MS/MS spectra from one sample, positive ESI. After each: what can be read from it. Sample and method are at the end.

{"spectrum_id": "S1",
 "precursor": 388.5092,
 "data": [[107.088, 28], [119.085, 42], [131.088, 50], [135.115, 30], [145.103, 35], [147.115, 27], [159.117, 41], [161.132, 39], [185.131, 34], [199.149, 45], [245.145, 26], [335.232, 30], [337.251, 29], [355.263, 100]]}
Small ions: 161.132 C12H17+, 159.117 C12H15+, 119.085 C9H11+. It comes off at 4.9 min.

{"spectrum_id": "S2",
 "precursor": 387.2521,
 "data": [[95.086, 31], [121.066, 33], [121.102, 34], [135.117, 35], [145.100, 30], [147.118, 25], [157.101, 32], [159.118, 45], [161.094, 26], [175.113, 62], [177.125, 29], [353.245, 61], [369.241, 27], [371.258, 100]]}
The ion is C24H35O4+. Likely class: Steroids and steroid derivatives. It comes off at 5.4 min.
Annotated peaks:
  369.241 C24H33O3+ loss of H2O
  177.125 C12H17O+
  161.094 C11H13O+
  159.118 C12H15+
  157.101 C12H13+
  145.100 C11H13+
  135.117 C10H15+
  121.102 C9H13+
  95.086 C7H11+

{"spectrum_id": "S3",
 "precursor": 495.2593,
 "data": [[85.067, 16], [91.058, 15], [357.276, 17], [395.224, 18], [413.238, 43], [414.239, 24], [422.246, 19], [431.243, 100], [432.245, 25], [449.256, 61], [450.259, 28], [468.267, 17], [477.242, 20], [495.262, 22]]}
Ion formula probably C26H39O9+. Much of the strong signal is not assigned to this ion. It comes off at 5.6 min.

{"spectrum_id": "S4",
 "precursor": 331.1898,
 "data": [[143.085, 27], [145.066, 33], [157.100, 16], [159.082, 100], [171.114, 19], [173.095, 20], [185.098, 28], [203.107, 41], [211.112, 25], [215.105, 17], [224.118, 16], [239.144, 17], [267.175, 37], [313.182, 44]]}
The ion is C20H27O4+. Likely class: Prenol lipids. It comes off at 5.1 min.
Annotated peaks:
  313.182 C20H25O3+ loss of H2O
  267.175 C19H23O+ loss of CH2O2 + H2O
  239.144 C17H19O+ loss of C3H8O3
  215.105 C14H15O2+
  211.112 C15H15O+
  203.107 C13H15O2+
  173.095 C12H13O+
  157.100 C12H13+
  143.085 C11H11+

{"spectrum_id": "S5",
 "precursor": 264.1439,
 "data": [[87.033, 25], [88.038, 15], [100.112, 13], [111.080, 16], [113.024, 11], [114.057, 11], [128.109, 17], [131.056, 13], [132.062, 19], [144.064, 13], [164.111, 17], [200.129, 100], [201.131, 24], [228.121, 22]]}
Ion formula probably C11H22NO6+. It comes off at 0.7 min.
Annotated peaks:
  228.121 C11H18NO4+ loss of 2 H2O
  200.129 C10H18NO3+ loss of CH2O2 + H2O
  144.064 C6H10NO3+
  113.024 C5H5O3+
  111.080 C7H11O+
  100.112 C6H14N+
  88.038 C3H6NO2+

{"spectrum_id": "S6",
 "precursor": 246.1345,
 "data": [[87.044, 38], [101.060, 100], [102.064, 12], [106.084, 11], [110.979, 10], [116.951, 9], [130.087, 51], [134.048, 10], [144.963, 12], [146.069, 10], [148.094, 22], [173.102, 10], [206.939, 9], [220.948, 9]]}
Ion formula probably C11H20NO5+. It comes off at 3.6 min.
Annotated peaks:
  130.087 C6H12NO2+
  101.060 C5H9O2+
  87.044 C4H7O2+

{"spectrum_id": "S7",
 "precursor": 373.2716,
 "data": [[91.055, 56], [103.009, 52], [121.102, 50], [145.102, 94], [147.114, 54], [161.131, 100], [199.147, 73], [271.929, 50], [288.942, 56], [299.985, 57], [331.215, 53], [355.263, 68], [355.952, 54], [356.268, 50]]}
The ion is C24H37O3+. This scan alone may not settle the call. Much of the strong signal is not assigned to this ion. It comes off at 4.9 min.

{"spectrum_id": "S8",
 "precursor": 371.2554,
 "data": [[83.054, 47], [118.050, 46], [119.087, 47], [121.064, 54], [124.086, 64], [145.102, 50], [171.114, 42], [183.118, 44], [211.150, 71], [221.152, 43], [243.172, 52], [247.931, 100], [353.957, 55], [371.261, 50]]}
Ion formula probably C24H35O3+. This scan alone may not settle the call. Much of the strong signal is not assigned to this ion. It comes off at 4.8 min.

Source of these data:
The study covers: Homo sapiens, Rattus norvegicus
Mass spectrometer: maXis
Preparation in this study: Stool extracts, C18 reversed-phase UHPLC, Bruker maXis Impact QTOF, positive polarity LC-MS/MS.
Material: stool
Method: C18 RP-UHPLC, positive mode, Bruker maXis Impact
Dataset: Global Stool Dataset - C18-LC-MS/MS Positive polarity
